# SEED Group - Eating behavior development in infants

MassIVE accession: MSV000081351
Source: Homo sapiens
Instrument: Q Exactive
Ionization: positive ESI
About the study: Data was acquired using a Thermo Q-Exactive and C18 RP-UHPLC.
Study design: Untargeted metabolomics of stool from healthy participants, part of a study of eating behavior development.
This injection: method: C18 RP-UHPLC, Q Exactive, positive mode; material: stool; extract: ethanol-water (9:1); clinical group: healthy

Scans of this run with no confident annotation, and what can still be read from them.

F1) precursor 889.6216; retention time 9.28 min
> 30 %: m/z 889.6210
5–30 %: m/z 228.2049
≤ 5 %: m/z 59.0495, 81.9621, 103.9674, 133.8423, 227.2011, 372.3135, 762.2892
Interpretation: Ion formula probably C46H90NaO14+. A better scan would help confirm this.

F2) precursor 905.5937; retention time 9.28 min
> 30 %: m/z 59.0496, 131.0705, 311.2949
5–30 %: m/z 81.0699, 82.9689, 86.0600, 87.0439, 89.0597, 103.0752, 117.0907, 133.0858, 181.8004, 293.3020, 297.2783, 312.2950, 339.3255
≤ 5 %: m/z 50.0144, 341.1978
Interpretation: Tentatively CCCCCCCCCCCCCCCC(=O)OCCOCCOCCOCCOCCOCCOCCOCCOCCOCCOCCOC(=O)CCCCCCC or a related isomer (C46H90O14, [M+K]+). This ion alone may not settle the call.
Fragment ions: 339.3255 = C22H43O2+; 311.2949 = C20H39O2+; 297.2783 = C19H37O2+; 131.0705 = C6H11O3+; 117.0907 = C6H13O2+; 103.0752 = C5H11O2+; 89.0597 = C4H9O2+; 87.0439 = C4H7O2+; 81.0699 = C6H9+; 59.0496 = C3H7O+

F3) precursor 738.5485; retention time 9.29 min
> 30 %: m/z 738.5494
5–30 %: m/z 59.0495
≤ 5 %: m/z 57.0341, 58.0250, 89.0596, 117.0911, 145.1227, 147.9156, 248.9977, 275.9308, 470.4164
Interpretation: Tentatively the lipid HexCer 34:1;O3 (C40H77NO9, [M+Na]+). This ion alone may not settle the call.
Fragment ions: 738.5494 = precursor; 145.1227 = C8H17O2+; 117.0911 = C6H13O2+; 59.0495 = C3H7O+; 57.0341 = C3H5O+

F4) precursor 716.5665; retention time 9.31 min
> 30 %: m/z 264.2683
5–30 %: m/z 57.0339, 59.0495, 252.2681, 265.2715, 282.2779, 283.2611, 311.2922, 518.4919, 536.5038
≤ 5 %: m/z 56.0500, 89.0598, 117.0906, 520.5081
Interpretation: Tentatively the lipid HexCer 34:1;O3 (C40H77NO9, [M+H]+). A better scan would help confirm this.
Fragment ions: 536.5038 = C34H66NO3+; 518.4919 = C34H64NO2+; 264.2683 = C18H34N+; 252.2681 = C17H34N+; 59.0495 = C3H7O+; 57.0339 = C3H5O+

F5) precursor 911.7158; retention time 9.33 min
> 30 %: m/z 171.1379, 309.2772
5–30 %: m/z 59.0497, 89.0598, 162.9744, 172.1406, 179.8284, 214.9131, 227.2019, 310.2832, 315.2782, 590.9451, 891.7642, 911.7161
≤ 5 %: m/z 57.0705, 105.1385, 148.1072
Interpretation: Low-mass fragments fit 171.1379 C10H19O2+, 89.0598 C4H9O2+, 59.0497 C3H7O+.

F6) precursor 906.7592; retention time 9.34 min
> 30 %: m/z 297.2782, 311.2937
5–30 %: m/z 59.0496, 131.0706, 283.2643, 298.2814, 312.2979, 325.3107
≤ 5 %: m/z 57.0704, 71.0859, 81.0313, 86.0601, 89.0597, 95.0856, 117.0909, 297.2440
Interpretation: Low-mass fragments fit 131.0706 C6H11O3+, 59.0496 C3H7O+.

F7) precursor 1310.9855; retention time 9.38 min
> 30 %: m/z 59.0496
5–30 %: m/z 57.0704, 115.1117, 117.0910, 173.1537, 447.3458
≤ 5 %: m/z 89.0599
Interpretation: Low-mass fragments fit 173.1537 C10H21O2+, 117.0910 C6H13O2+, 115.1117 C7H15O+, 59.0496 C3H7O+, 57.0704 C4H9+.

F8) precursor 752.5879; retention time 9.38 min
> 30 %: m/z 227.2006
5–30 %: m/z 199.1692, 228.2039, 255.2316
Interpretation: Tentatively CCCCCCCCCCCC(=O)OCCOCCOCCOCCOCCOCCOCCOCCOC(=O)CCCCCCCCCCC or a related isomer (C40H78O11, [M+NH4]+). Likely class: Glycerolipids.
Fragment ions: 255.2316 = C16H31O2+; 227.2006 = C14H27O2+; 199.1692 = C12H23O2+
Candidates for C40H78O11 [M+NH4]+, with the chance of each: CCCCCCCCCCCC(=O)OCCOCCOCCOCCOCCOCCOCCOCCOC(=O)CCCCCCCCCCC: 0.52; CCCCCCCCCCCCCC(=O)OCCOCCOCCOCCOCCOCCOCCOCCOC(=O)CCCCCCCCC (in silico): 0.06; not listed: 0.42
